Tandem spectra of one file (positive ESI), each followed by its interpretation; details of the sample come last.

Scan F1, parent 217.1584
++++ [over 70%] at m/z 217.1586 [C15H21O+ (precursor)].
+++ [30 to 70%] at m/z 95.0856 [C7H11+] 135.0804 [C9H11O+ (C6H10 lost)].
+ [up to 10%] at m/z 107.0492 [C7H7O+] 133.0650 147.0803 149.0960 [C10H13O+ (C5H8 lost)] 161.0598 161.0961 [C11H13O+ (C4H8 lost)] 175.1118 [C12H15O+ (C3H6 lost)] 189.0912 189.1274 [C13H17O+ (C2H4 lost)].
ID: C15H21O+; most likely C15H20O as [M+H]+. No structure assigned. Estimated probability 0.85. RT 12.3 min.

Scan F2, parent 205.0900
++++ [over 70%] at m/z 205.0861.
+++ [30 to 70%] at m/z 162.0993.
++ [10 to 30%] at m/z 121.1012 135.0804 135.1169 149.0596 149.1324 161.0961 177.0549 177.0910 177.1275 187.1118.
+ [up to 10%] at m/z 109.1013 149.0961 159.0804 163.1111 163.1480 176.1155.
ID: By mass alone: 109.1013 C8H13+. RT 12.5 min.

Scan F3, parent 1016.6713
++++ [over 70%] at m/z 133.0859 [C6H13O3+] 277.2163 [C18H29O2+].
+++ [30 to 70%] at m/z 233.1898 [C16H25O+].
++ [10 to 30%] at m/z 121.0647 [C8H9O+] 131.0702 [C6H11O3+] 147.0803 [C10H11O+] 165.0909 [C10H13O2+] 177.1121 [C8H17O4+].
+ [up to 10%] at m/z 117.0910 [C6H13O2+] 149.0962 [C10H13O+] 163.1119 167.1075 [C10H15O2+] 175.0966 [C8H15O4+] 191.1066 [C12H15O2+] 193.1222 [C12H17O2+] 209.1165 [C12H17O3+] 259.2065 [C18H27O+] 275.2366.
ID: C50H98NO19+; most likely C50H94O19 as [M+NH4]+. No structure assigned. Estimated probability 0.73. RT 12.7 min.
Chance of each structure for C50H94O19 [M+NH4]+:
  CC(C)(C)CC(C)(C)c1ccc(OCCOCCOCCOCCOCCOCCOCCOCCOCCOCCOCCOCCOCCOCCOCCOCCOCCOCCO)cc1, p=30%
  CCCCCCCCc1ccc(OCCOCCOCCOCCOCCOCCOCCOCCOCCOCCOCCOCCOCCOCCOCCOCCOCCOCCO)cc1, p=28%
  not listed, p=42%

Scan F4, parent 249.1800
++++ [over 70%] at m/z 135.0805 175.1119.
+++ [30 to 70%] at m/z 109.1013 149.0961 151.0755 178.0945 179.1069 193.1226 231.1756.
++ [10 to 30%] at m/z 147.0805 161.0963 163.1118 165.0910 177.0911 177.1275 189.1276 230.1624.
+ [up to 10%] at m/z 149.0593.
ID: Not annotated. RT 12.9 min.

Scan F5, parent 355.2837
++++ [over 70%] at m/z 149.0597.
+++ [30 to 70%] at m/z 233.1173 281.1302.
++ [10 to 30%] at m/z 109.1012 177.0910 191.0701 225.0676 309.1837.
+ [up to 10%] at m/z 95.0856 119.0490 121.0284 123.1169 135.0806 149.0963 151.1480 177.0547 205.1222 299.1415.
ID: By mass alone: 151.1480 C11H19+, 149.0963 C10H13O+, 123.1169 C9H15+, 109.1012 C8H13+, 95.0856 C7H11+. RT 13.4 min.

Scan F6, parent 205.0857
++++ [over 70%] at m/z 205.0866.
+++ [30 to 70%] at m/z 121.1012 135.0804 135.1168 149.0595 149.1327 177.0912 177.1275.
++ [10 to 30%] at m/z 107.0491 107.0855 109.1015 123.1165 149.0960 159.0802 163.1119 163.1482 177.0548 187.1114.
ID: The ion is C12H13O3+. RT 13.5 min.

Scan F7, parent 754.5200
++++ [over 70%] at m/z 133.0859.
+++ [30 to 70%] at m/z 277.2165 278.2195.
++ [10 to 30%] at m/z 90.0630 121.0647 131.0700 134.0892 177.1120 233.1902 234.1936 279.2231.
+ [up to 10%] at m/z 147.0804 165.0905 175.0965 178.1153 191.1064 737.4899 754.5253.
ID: C38H74NO13+; most likely C38H70O13 as [M+NH4]+. No structure assigned. What was isolated is the M+2 isotope of that ion. Estimated probability 0.83. RT 13.5 min.

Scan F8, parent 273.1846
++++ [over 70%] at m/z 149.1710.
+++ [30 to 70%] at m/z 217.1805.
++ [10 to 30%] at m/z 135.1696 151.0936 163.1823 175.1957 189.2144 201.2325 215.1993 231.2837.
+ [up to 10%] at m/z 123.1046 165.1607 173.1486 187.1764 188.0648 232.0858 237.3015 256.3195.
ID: The ion is C18H25O2+. A better scan would help confirm this. Much of the strong signal is not assigned to this ion. RT 13.9 min.

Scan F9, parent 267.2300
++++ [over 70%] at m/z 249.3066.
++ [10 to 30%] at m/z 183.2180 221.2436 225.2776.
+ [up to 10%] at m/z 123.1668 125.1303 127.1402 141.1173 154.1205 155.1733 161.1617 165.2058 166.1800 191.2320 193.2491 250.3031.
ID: The ion is C17H31O2+. A better scan would help confirm this. Much of the strong signal is not assigned to this ion. RT 13.9 min.

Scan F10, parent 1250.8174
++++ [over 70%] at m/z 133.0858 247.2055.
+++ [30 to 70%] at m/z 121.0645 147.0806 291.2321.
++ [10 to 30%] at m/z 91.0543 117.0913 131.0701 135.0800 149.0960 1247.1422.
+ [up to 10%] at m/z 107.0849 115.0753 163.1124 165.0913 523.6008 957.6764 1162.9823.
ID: By mass alone: 163.1124 C11H15O+, 117.0913 C6H13O2+, 107.0849 C8H11+, 91.0543 C7H7+. RT 14.3 min.

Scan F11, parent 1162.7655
++++ [over 70%] at m/z 133.0859 [C6H13O3+] 247.2054 [C17H27O+].
+++ [30 to 70%] at m/z 291.2315 [C19H31O2+].
++ [10 to 30%] at m/z 117.0911 [C6H13O2+] 121.0646 [C8H9O+] 131.0706 [C6H11O3+] 147.0802 [C10H11O+] 149.0961 [C10H13O+] 177.1123 [C8H17O4+].
+ [up to 10%] at m/z 113.0603 [C6H9O2+] 163.1120 [C11H15O+] 165.0906 [C10H13O2+] 175.0957 [C8H15O4+] 177.1277 [C12H17O+] 273.2189 405.8563 515.2952 [C37H39O2+] 1079.2819.
ID: Likely CCCCCCCCCc1ccc(OCCOCCOCCOCCOCCOCCOCCOCCOCCOCCOCCOCCOCCOCCOCCOCCOCCOCCOCCOCCOCCO)cc1 (C57H108O22, [M+NH4]+). Estimated probability 0.74. RT 14.6 min.
Chance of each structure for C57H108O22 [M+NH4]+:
  CCCCCCCCCc1ccc(OCCOCCOCCOCCOCCOCCOCCOCCOCCOCCOCCOCCOCCOCCOCCOCCOCCOCCOCCOCCOCCO)cc1, p=74%
  not listed, p=26%

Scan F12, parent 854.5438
++++ [over 70%] at m/z 103.0390 [C4H7O3+].
++ [10 to 30%] at m/z 233.1899 [C16H25O+] 277.2162 [C18H29O2+].
+ [up to 10%] at m/z 121.0647 [C8H9O+] 133.0858 [C6H13O3+] 147.0651 [C6H11O4+] 147.0803 [C10H11O+] 149.0960 165.0909 [C10H13O2+] 235.1174.
ID: Tentatively CCCCCCCCc1ccc(OCCOCCOCCOCCOCCOCCOCCOCCOCCOCCOCCOCCOCCOCC(=O)O)cc1 or a related isomer (C42H76O16, [M+NH4]+). Estimated probability 0.51. RT 14.7 min.
Chance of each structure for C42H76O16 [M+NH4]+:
  CCCCCCCCc1ccc(OCCOCCOCCOCCOCCOCCOCCOCCOCCOCCOCCOCCOCCOCC(=O)O)cc1, p=30%
  CC(C)(C)CC(C)(C)c1ccc(OCCOCCOCCOCCOCCOCCOCCOCCOCCOCCOCCOCCOCCOCC(=O)O)cc1 (in silico), p=12%
  not listed, p=58%

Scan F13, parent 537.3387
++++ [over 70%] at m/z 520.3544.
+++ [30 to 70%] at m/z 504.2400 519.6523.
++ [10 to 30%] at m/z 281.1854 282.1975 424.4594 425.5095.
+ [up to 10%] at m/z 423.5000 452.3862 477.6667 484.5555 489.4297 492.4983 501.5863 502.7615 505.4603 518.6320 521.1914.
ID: Ion formula probably C28H50NaO8+. This ion alone may not settle the call. RT 14.8 min.

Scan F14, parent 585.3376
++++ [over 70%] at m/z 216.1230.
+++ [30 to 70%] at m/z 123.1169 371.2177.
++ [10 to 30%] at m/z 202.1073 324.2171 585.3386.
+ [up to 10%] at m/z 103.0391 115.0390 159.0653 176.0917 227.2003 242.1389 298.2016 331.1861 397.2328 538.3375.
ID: Candidate ion formulas, none certain: C29H49N2O10+ (100% of fragment height). By mass alone: 123.1169 C9H15+. RT 15.0 min.

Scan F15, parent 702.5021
++++ [over 70%] at m/z 227.2008 [C14H27O2+].
++ [10 to 30%] at m/z 133.0860 [C6H13O3+].
+ [up to 10%] at m/z 177.1122.
ID: Likely CCCCCCCCCCCC(=O)OCCOCCOCCOCCOCCOCCOCCOCCOCCOCCOCCO or a close isomer (C34H68O13, [M+NH4]+). Likely class: Fatty Acyls. Estimated probability 0.75. RT 15.4 min.
Chance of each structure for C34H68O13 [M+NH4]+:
  CCCCCCCCCCCC(=O)OCCOCCOCCOCCOCCOCCOCCOCCOCCOCCOCCO, p=75%
  not listed, p=25%

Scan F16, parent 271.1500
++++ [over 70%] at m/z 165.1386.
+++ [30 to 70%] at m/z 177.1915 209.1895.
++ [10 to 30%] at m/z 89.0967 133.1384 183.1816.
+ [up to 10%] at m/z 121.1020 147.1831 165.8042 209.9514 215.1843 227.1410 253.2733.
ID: By mass alone: 121.1020 C9H13+, 89.0967 C5H13O+. RT 15.6 min.

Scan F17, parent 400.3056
++++ [over 70%] at m/z 271.1539 [C14H23O5+].
+++ [30 to 70%] at m/z 165.0909 [C10H13O2+].
++ [10 to 30%] at m/z 121.0647 [C8H9O+] 133.0859 209.1169 [C12H17O3+].
+ [up to 10%] at m/z 177.1123 183.1007 227.1269 233.1891 277.2172 383.2792.
ID: Likely Triton X-45(n=4), CC(C)(C)CC(C)(C)c1ccc(OCCOCCOCCOCCO)cc1 (C22H38O5, [M+NH4]+). Estimated probability 0.74. RT 15.8 min.
Chance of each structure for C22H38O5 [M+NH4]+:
  Triton X-45(n=4), CC(C)(C)CC(C)(C)c1ccc(OCCOCCOCCOCCO)cc1, p=74%
  CCCCCC(C)(C)c1ccc(OCCOCCOCCOCCO)cc1, p=4%
  not listed, p=22%

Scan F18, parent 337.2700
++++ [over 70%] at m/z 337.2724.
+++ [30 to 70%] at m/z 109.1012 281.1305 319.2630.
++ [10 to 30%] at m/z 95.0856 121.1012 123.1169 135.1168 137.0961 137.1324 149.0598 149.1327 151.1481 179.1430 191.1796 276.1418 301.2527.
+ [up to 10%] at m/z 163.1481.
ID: By mass alone: 137.1324 C10H17+, 135.1168 C10H15+, 123.1169 C9H15+, 121.1012 C9H13+, 109.1012 C8H13+, 95.0856 C7H11+. RT 16.0 min.

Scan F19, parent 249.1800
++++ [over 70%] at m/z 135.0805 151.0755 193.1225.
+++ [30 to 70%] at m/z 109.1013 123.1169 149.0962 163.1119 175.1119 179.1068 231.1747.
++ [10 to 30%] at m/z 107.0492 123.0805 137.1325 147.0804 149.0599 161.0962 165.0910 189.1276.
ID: Unknown. RT 16.3 min.

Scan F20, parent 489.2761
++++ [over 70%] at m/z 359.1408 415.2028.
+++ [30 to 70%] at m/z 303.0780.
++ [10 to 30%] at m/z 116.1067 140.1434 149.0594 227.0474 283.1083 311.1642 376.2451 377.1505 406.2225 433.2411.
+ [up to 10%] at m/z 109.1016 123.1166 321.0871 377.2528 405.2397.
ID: By mass alone: 140.1434 C9H18N+, 123.1166 C9H15+, 109.1016 C8H13+. RT 16.7 min.

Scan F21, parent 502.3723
++++ [over 70%] at m/z 103.0391 [C4H7O3+].
++ [10 to 30%] at m/z 121.0649 [C8H9O+] 133.0860 165.0911 [C10H13O2+] 209.1173 [C12H17O3+] 233.1902 [C16H25O+] 277.2165.
+ [up to 10%] at m/z 147.0653 [C6H11O4+] 147.0805 [C10H11O+] 177.1122 235.1178 [C10H19O6+] 247.2057 291.2320 359.2067 [C18H31O7+] 361.2736 373.1858.
ID: Tentatively CCCCCCCCCc1ccc(OCCOCCOCCOCCOCCOCCO)cc1 or a related isomer (C27H48O7, [M+NH4]+). Estimated probability 0.51. RT 17.2 min.
Chance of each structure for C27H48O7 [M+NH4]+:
  CCCCCCCCCc1ccc(OCCOCCOCCOCCOCCOCCO)cc1, p=11%
  CCCCCCC(C)(C)c1ccc(OCCOCCOCCOCCOCCOCCO)cc1, p=9%
  not listed, p=80%

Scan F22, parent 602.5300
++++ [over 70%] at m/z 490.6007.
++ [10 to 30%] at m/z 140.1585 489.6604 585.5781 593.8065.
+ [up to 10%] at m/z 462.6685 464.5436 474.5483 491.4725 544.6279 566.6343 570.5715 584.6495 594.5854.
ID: Likely inorganic or metal-containing ion. Estimated probability 0.65. RT 17.3 min.

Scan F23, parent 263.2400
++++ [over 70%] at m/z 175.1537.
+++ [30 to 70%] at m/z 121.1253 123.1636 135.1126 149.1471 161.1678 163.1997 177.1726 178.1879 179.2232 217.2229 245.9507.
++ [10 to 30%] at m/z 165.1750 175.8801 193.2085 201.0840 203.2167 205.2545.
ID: No confident match or formula. RT 17.6 min.

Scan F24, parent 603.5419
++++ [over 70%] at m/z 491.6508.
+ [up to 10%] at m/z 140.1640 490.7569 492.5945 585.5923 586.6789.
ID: Likely inorganic or metal-containing ion. Estimated probability 0.65. RT 18.5 min.

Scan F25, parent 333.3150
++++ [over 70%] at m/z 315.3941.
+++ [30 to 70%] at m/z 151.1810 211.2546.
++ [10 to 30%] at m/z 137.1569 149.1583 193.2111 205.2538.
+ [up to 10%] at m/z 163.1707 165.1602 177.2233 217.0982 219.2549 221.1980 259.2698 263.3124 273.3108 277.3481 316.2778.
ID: Ion formula probably C23H41O+. This ion alone may not settle the call. Much of the strong signal is not assigned to this ion. RT 18.5 min.

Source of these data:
Species: Homo sapiens
Instrument: LTQ Orbitrap Velos
Sample: time: 12 h; treatment: icMERS-CoV infection; material: primary human airway epithelial cells; method: lipidomics LC-MS/MS positive mode, HSS T3 column, LTQ Orbitrap Velos
Study: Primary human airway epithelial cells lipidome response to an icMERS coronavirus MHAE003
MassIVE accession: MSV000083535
